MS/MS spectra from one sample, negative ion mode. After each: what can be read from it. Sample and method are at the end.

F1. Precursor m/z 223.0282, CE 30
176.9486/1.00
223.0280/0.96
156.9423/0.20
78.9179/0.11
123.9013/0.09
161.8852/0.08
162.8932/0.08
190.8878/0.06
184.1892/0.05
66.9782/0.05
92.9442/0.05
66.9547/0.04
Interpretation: Reads as inorganic or metal-containing ion. (p = 0.65) The spectrum may be mixed. tR 1513 s.

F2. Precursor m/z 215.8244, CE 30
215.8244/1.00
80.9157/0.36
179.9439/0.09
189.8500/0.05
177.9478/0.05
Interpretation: Reads as inorganic or metal-containing ion. (p = 0.65). tR 1514 s.

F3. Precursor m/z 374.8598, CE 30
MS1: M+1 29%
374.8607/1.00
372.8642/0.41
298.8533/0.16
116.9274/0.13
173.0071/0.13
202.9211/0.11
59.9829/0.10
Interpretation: Reads as inorganic or metal-containing ion. (p = 0.65). tR 1514 s.

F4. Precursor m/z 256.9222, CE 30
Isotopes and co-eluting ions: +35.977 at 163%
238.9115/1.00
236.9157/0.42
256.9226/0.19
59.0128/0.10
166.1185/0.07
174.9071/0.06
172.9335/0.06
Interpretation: Reads as inorganic or metal-containing ion. (p = 0.65). tR 1514 s.

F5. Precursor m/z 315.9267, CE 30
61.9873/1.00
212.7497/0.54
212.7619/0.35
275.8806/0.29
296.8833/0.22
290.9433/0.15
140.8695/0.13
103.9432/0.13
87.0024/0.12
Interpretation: Reads as inorganic or metal-containing ion. (p = 0.65). tR 1514 s.

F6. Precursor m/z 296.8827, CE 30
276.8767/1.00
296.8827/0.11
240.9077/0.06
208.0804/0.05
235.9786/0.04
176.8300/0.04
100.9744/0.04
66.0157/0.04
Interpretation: Reads as inorganic or metal-containing ion. (p = 0.65) The spectrum may be mixed. tR 1514 s.

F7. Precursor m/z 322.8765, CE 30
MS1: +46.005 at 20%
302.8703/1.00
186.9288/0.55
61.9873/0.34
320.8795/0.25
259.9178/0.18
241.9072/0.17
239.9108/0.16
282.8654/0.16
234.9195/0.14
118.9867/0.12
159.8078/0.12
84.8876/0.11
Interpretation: Reads as inorganic or metal-containing ion. (p = 0.65). tR 1515 s.

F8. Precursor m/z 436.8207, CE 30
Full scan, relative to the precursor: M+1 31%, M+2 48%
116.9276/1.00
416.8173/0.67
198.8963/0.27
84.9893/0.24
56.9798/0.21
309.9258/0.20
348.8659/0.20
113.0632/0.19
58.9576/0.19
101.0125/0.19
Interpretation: Reads as inorganic or metal-containing ion. (p = 0.65). tR 1515 s.

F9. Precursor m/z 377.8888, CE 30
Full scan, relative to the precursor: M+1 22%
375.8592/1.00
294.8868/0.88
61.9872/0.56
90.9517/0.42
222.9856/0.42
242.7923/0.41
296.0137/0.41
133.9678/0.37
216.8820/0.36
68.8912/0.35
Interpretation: Reads as inorganic or metal-containing ion. (p = 0.65). tR 1515 s.

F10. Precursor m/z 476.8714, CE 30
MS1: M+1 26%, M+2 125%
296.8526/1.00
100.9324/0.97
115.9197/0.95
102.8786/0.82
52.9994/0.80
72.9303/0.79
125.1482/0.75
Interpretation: Reads as inorganic or metal-containing ion. (p = 0.65). tR 1516 s.

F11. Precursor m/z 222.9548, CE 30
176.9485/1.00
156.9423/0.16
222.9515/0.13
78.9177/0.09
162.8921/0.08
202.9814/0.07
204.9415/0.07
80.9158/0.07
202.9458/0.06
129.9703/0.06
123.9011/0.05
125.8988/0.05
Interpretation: Reads as inorganic or metal-containing ion. (p = 0.65) The spectrum may be mixed. tR 1516 s.

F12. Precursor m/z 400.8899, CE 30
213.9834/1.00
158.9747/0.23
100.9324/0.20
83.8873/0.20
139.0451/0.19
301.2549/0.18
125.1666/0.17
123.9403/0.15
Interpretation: Reads as inorganic or metal-containing ion. (p = 0.65). tR 1516 s.

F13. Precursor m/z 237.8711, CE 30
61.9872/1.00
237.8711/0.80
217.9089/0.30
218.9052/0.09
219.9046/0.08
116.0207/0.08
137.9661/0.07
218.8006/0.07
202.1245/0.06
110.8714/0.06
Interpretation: Reads as inorganic or metal-containing ion. (p = 0.65) The spectrum may be mixed. tR 1517 s.

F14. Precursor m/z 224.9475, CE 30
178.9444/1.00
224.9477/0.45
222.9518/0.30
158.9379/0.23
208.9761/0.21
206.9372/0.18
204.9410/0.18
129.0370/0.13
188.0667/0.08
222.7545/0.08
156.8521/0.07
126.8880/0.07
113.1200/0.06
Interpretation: Reads as inorganic or metal-containing ion. (p = 0.65) The spectrum may be mixed. tR 1517 s.

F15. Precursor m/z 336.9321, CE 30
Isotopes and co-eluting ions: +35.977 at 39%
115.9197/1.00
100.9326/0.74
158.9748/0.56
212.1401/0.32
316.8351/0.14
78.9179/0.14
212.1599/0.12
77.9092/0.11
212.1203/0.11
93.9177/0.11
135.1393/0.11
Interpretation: Reads as inorganic or metal-containing ion. (p = 0.65). tR 1517 s.

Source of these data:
MS platform: Thermo Q Exactive HF-X Orbitrap
Method: reversed phase C30, polarity switching
Run type: pooled QC
This injection: material: Blood (plasma); chromatography: Reversed phase; Thermo Accucore C30 (150 x 2.1 mm, 2.6 µm); sample source: Plasma VLDL Fraction; sec fraction: QC Pool
Dataset: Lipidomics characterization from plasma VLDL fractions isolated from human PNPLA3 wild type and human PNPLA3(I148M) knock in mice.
